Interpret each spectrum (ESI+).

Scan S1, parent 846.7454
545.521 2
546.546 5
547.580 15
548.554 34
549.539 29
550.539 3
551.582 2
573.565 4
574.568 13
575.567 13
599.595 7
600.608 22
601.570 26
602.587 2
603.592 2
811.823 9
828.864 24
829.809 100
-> The ion is C53H98NO6+. What was isolated is the M+2 isotope of that ion. Elutes at 26.8 min.

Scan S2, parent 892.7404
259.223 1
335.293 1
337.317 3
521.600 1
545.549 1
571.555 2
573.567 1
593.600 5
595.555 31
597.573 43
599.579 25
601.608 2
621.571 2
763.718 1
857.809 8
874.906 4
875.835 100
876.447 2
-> Best ion formula, uncertain: C57H98NO6+. Elutes at 26.1 min.

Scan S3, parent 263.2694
104.992 2
132.139 100 "C7H18NO+"
146.154 2
245.226 1
-> Best ion formula, uncertain: C14H35N2O2+. Elutes at 26.1 min.

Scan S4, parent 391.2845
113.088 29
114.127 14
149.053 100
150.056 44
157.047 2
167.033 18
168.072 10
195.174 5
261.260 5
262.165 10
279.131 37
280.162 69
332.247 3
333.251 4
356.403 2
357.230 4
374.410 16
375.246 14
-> Best ion formula, uncertain: C24H39O4+. Some main peaks are unassigned, so the spectrum may be mixed. Elutes at 26.6 min.

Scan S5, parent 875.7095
573.600 8 "C40H77O+"
575.635 2
593.583 13
595.582 100
596.585 4
597.569 12
599.600 6 "C38H79O4+"
618.633 2
619.639 3
621.601 71 "C44H77O+"
622.589 3
623.620 5
857.935 3
858.962 2
-> Best ion formula, uncertain: C55H96NaO6+. Elutes at 26.8 min.

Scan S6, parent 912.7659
277.225 2
599.603 2
601.577 100 "C37H77O5+"
603.570 5 "C40H75O3+"
613.530 5
615.526 3
851.863 1
877.804 6
894.101 1
895.736 64 "C57H99O7+ (loss of NH3)"
912.773 27 "C57H102NO7+ (precursor)"
-> Best ion formula, uncertain: C57H102NO7+. Elutes at 26.4 min.

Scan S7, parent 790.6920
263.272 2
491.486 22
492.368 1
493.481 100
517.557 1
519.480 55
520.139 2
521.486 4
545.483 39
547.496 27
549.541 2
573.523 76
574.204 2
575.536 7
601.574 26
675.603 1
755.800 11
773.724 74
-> Best ion formula, uncertain: C49H92NO6+. This scan alone may not settle the call. Elutes at 26.1 min.

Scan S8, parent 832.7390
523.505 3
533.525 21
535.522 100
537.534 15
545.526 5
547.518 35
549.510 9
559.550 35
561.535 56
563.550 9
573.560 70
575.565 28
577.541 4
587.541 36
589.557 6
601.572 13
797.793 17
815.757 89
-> Best ion formula, uncertain: C52H98NO6+. Elutes at 27.0 min.

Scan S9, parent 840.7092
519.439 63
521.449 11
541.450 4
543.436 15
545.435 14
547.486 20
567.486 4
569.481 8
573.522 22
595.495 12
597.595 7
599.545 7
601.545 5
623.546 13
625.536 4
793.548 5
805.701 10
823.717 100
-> Best ion formula, uncertain: C53H94NO6+. Elutes at 26.0 min.

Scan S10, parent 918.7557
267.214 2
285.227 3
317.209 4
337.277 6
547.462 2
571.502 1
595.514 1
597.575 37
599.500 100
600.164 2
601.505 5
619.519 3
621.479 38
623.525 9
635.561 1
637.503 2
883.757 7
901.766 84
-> Best ion formula, uncertain: C59H100NO6+. Elutes at 26.3 min.

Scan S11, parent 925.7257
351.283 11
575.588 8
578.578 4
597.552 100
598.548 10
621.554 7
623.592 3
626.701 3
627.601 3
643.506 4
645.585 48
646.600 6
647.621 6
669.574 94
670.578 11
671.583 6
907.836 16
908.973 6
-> The ion is C59H98NaO6+. This scan alone may not settle the call. Elutes at 27.0 min.

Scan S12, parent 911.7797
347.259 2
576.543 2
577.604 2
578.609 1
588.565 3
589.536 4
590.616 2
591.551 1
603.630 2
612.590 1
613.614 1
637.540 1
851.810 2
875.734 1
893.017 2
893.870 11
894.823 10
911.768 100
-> Best ion formula, uncertain: C57H103N2O6+. Another ion of the same compound would help confirm this. Elutes at 26.9 min.

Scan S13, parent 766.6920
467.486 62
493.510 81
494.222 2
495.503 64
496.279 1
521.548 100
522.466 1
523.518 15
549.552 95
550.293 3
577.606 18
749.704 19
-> Best ion formula, uncertain: C47H92NO6+. Elutes at 26.6 min.

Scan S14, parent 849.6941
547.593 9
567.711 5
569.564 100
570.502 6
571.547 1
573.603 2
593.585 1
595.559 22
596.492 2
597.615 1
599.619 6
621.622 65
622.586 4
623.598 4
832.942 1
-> Best ion formula, uncertain: C53H94NaO6+. Elutes at 26.8 min.

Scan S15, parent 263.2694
104.992 1
132.139 100 "C7H18NO+"
146.154 2
245.227 1
-> Best ion formula, uncertain: C14H35N2O2+. Elutes at 26.6 min.

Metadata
Sample origin: Homo sapiens
Mass spectrometer: LTQ Velos ETD
Method: LC-MS/MS lipidomics positive mode
Clinical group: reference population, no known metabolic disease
Material: blood plasma
Data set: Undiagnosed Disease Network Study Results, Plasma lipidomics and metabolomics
